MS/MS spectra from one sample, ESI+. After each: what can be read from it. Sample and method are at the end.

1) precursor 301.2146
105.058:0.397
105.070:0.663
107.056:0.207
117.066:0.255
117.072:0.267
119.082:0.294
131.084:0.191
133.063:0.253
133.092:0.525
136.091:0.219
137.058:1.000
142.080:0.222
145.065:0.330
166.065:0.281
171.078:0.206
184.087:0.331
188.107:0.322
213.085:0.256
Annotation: Best ion formula, uncertain: C20H29O2+. Another ion of the same compound would help confirm this. Much of the strong signal is not assigned to this ion. It comes off at 174 s. CE 20.

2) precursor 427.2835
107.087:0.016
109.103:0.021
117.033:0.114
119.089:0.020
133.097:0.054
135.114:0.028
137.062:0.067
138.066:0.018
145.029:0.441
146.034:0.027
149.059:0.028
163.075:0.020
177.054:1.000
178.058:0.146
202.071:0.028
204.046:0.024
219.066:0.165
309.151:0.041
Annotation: Best ion formula, uncertain: C27H39O4+. This spectrum alone may not be enough to confirm it. Estimated probability 0.64. It comes off at 175 s. CE 20.
Peak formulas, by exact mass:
- 219.066 C12H11O4+
- 177.054 C10H9O3+
- 145.029 C9H5O2+
- 117.033 C8H5O+

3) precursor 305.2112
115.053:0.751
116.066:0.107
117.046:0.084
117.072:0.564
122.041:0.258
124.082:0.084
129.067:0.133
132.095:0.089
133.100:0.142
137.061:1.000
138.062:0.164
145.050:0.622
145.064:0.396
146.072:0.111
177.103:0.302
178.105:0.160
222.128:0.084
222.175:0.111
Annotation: Ion formula C19H29O3+; adduct and structure open. Much of the strong signal is not assigned to this ion. It comes off at 175 s. CE 20.

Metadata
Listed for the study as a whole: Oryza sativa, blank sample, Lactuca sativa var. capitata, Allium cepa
Instrument: Waters Xevo G2 Q-Tof
Run details: organism: Zingiber officinale; tissue: rhizome
Title: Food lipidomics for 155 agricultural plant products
